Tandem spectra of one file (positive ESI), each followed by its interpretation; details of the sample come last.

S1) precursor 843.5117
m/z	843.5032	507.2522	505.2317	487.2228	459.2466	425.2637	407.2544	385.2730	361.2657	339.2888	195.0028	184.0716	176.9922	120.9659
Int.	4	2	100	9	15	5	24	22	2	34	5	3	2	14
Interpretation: Ion formula probably C46H77NaO10P+. It comes off at 42.0 min.
Assigned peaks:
- m/z 843.5032 precursor
- m/z 459.2466 C21H41NaO7P+
- m/z 385.2730 C25H37O3+
- m/z 339.2888 C21H39O3+
- m/z 195.0028 C3H9NaO6P+

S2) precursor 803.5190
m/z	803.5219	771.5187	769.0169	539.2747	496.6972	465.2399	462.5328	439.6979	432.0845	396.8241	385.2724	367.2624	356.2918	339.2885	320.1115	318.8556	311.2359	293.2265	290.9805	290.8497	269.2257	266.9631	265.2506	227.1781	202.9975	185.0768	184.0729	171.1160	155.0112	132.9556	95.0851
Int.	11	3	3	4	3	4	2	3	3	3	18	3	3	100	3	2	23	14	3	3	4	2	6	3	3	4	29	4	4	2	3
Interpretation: Ion formula probably C46H76O9P+. A better scan would help confirm this. Estimated probability 0.67. It comes off at 42.9 min.
Assigned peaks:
- m/z 803.5219 precursor
- m/z 385.2724 C25H37O3+
- m/z 339.2885 C21H39O3+
- m/z 311.2359 C22H31O+
- m/z 293.2265 C22H29+
- m/z 184.0729 C9H12O4+•

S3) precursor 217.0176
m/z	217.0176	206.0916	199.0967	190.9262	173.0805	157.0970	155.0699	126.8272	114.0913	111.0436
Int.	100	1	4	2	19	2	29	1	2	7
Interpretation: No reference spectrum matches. No confident formula. By mass alone: 111.0436 C6H7O2+. It comes off at 43.6 min.

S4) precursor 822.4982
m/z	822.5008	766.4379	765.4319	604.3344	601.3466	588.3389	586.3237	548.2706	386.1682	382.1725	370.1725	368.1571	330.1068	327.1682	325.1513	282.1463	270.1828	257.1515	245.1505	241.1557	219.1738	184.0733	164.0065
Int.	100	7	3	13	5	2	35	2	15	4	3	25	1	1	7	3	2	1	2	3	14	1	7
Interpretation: Likely formula C48H69N3O7 ([M+Na]+, ion C48H69N3NaO7+). Estimated probability 0.89. It comes off at 42.3 min.
Assigned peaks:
- m/z 822.5008 precursor
- m/z 766.4379 C44H61N3NaO7+ (loss of C4H8)
- m/z 601.3466 C36H50NaO6+
- m/z 588.3389 C33H47N3NaO5+
- m/z 548.2706 C29H39N3NaO6+
- m/z 386.1682 C18H25N3NaO5+
- m/z 382.1725 C19H25N3NaO4+
- m/z 370.1725 C18H25N3NaO4+
- m/z 368.1571 C18H23N3NaO4+
- m/z 325.1513 C17H22N2NaO3+
- m/z 282.1463 C16H21NNaO2+
- m/z 270.1828 C16H25NNaO+
- m/z 245.1505 C14H22NaO2+
- m/z 241.1557 C15H22NaO+
- m/z 219.1738 C15H23O+
- m/z 184.0733 C10H11NNaO+
- m/z 164.0065 C4H3N3NaO3+
Possible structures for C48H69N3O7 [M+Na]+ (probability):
- CC(C)(C)c1cc(Cn2c(=O)n(Cc3cc(C(C)(C)C)c(O)c(C(C)(C)C)c3)c(=O)n(Cc3cc(C(C)(C)C)c(O)c(C(C)(C)CO)c3)c2=O)cc(C(C)(C)C)c1O (in silico): 0.07
- CC(C)(C)c1cc(Cn2c(=O)n(Cc3cc(C(C)(C)C)c(O)c(C(C)(C)C)c3)c(=O)n(C(O)c3cc(C(C)(C)C)c(O)c(C(C)(C)C)c3)c2=O)cc(C(C)(C)C)c1O (in silico): 0.04
- CC(C)(C)c1cc(Cn2c(=O)n(Cc3cc(C(C)(C)C)c(O)c(C(C)(C)C)c3)c(=O)n(Cc3cc(C(C)(C)C)c(O)c(C(C)(C)C)c3O)c2=O)cc(C(C)(C)C)c1O (in silico): 0.04
- something else: 0.85

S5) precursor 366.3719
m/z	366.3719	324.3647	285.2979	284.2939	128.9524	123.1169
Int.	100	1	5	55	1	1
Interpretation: Tentatively N-cyclohexyloctadecanamide, CCCCCCCCCCCCCCCCCC(=O)NC1CCCCC1 or a related isomer (C24H47NO, [M+H]+). Estimated probability 0.50. It comes off at 43.2 min.
Assigned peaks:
- m/z 366.3719 precursor
- m/z 284.2939 C18H38NO+ (loss of C6H10)
Possible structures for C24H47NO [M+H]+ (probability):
- N-cyclohexyloctadecanamide, CCCCCCCCCCCCCCCCCC(=O)NC1CCCCC1: 0.38
- something else: 0.62

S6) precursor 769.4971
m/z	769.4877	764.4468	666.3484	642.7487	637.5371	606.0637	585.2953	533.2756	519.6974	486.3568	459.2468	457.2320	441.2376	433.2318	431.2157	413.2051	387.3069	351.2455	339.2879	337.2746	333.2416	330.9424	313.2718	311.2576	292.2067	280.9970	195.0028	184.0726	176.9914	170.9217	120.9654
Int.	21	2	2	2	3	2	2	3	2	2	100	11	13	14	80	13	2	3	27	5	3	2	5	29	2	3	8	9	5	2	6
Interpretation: Ion formula probably C40H75NaO10P+. Class: Glycerophospholipids. Estimated probability 0.69. It comes off at 43.1 min.
Assigned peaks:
- m/z 459.2468 C21H41NaO7P+
- m/z 433.2318 C19H39NaO7P+
- m/z 431.2157 C19H37NaO7P+
- m/z 413.2051 C19H35NaO6P+
- m/z 339.2879 C21H39O3+
- m/z 313.2718 C19H37O3+
- m/z 311.2576 C19H35O3+
- m/z 195.0028 C3H9NaO6P+
- m/z 176.9914 C3H7NaO5P+

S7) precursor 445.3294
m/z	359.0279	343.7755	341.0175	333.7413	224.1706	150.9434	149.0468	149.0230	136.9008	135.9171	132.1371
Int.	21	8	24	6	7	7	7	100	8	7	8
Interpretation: Likely siloxane background ion. Estimated probability 0.95. It comes off at 42.9 min.

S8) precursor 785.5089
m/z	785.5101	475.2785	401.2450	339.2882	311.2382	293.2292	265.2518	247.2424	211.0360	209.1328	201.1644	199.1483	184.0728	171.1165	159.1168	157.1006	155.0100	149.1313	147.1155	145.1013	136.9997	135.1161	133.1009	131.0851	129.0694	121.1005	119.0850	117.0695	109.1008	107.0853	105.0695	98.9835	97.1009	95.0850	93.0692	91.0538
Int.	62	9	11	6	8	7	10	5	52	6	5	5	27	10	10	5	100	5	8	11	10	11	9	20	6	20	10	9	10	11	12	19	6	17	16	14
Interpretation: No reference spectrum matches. No confident formula. By mass alone: 171.1165 C13H15+, 159.1168 C12H15+, 157.1006 C12H13+, 145.1013 C11H13+, 135.1161 C10H15+, 133.1009 C10H13+, 131.0851 C10H11+, 129.0694 C10H9+, 121.1005 C9H13+, 119.0850 C9H11+, 117.0695 C9H9+, 109.1008 C8H13+, 107.0853 C8H11+, 105.0695 C8H9+, 97.1009 C7H13+, 95.0850 C7H11+, 93.0692 C7H9+, 91.0538 C7H7+. It comes off at 43.2 min.

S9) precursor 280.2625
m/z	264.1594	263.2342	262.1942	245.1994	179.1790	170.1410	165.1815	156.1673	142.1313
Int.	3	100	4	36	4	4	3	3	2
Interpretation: Ion formula C18H34NO+; adduct and structure open. A better scan would help confirm this. It comes off at 42.5 min.

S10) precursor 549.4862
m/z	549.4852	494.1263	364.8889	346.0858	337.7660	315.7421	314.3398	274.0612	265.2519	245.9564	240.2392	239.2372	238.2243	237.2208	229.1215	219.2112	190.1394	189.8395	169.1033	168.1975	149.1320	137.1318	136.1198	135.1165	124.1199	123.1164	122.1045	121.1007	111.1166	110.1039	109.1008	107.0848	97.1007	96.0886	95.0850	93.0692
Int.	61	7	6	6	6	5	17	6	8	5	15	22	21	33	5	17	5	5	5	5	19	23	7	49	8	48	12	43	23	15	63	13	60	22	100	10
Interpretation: Likely formula C35H66O5 ([M+H-H2O]+, ion C35H65O4+). Class: Glycerolipids. Estimated probability 0.88. It comes off at 42.3 min.
Assigned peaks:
- m/z 549.4852 precursor
- m/z 265.2519 C18H33O+
- m/z 239.2372 C16H31O+
- m/z 237.2208 C16H29O+
- m/z 219.2112 C16H27+
- m/z 149.1320 C11H17+
- m/z 137.1318 C10H17+
- m/z 135.1165 C10H15+
- m/z 123.1164 C9H15+
- m/z 121.1007 C9H13+
- m/z 111.1166 C8H15+
- m/z 109.1008 C8H13+
- m/z 107.0848 C8H11+
- m/z 97.1007 C7H13+
- m/z 95.0850 C7H11+
- m/z 93.0692 C7H9+

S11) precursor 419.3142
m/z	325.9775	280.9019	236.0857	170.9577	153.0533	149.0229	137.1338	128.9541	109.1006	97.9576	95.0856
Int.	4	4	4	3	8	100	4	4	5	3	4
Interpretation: Ion formula C26H43O4+; adduct and structure open. Class: Benzene and substituted derivatives. A better scan would help confirm this. Estimated probability 0.97. It comes off at 43.0 min.
Assigned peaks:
- m/z 153.0533 C8H9O3+
- m/z 149.0229 C8H5O3+
- m/z 109.1006 C8H13+
- m/z 95.0856 C7H11+
Possible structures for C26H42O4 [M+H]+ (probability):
- Diisononyl phthalate, CC(C)CCCCCCOC(=O)c1ccccc1C(=O)OCCCCCCC(C)C: 0.27
- Octyl decyl phthalate, CCCCCCCCCCOC(=O)c1ccccc1C(=O)OCCCCCCCC: 0.06
- 1-O-dodecyl 2-O-(4-methylpentyl) benzene-1,2-dicarboxylate, CCCCCCCCCCCCOC(=O)c1ccccc1C(=O)OCCCC(C)C: 0.04
- Dinonyl phthalate, CCCCCCCCCOC(=O)c1ccccc1C(=O)OCCCCCCCCC: 0.04
- 2-O-butan-2-yl 1-O-tetradecyl benzene-1,2-dicarboxylate, CCCCCCCCCCCCCCOC(=O)c1ccccc1C(=O)OC(C)CC: 0.03
- something else: 0.56

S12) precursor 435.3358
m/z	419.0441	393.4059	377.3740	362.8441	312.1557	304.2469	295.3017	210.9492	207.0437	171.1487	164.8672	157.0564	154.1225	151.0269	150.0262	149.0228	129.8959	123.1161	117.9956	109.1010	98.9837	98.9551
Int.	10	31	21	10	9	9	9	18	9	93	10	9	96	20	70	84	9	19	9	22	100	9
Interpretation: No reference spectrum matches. No confident formula. By mass alone: 171.1487 C9H19N2O+, 154.1225 C9H16NO+, 123.1161 C9H15+, 109.1010 C8H13+. It comes off at 42.4 min.

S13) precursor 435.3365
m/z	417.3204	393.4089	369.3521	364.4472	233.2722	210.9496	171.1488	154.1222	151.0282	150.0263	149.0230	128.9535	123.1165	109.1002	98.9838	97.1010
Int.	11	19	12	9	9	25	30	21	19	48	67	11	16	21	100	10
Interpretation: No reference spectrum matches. No confident formula. By mass alone: 171.1488 C9H19N2O+, 154.1222 C9H16NO+, 123.1165 C9H15+, 109.1002 C8H13+, 97.1010 C7H13+. It comes off at 43.5 min.

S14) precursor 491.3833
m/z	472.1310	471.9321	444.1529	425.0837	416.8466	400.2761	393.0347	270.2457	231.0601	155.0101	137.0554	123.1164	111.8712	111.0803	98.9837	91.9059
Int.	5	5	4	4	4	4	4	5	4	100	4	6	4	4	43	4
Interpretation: Ion formula probably C29H51N2O4+. A better scan would help confirm this. It comes off at 43.8 min.

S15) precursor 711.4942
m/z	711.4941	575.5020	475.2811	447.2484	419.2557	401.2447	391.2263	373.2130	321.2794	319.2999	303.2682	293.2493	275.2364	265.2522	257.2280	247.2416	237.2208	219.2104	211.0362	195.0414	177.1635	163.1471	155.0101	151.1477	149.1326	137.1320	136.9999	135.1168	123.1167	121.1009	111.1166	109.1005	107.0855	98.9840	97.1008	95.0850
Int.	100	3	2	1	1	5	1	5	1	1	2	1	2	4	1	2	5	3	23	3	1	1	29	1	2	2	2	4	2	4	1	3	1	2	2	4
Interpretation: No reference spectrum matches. Candidate ion formulas, none certain: C40H72O8P+ 0.63. The first would be C40H71O8P as [M+H]+. Assuming C40H72O8P+: main product ions: 575.5020 C37H67O4+, 475.2811 C24H44O7P+, 447.2484 C22H40O7P+, 401.2447 C21H38O5P+, 373.2130 C19H34O5P+, 303.2682 C21H35O+, 275.2364 C19H31O+, 265.2522 C18H33O+, 247.2416 C18H31+, 237.2208 C16H29O+, 219.2104 C16H27+, 211.0362 C6H12O6P+, 195.0414 C6H12O5P+, 177.1635 C13H21+, 163.1471 C12H19+, 155.0101 C3H8O5P+, 149.1326 C11H17+, 137.1320 C10H17+, 136.9999 C3H6O4P+, 135.1168 C10H15+, 123.1167 C9H15+, 121.1009 C9H13+, 109.1005 C8H13+, 107.0855 C8H11+, 98.9840 H4O4P+, 97.1008 C7H13+, 95.0850 C7H11+. It comes off at 43.6 min.

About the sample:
Source: Homo sapiens
Instrument: LTQ Orbitrap Velos
Sample metadata: time: 24 hours; treatment: MERS-CoV expressing RFP infection; method: lipidomics, positive mode; material: Calu-3 2B4 cells
Study: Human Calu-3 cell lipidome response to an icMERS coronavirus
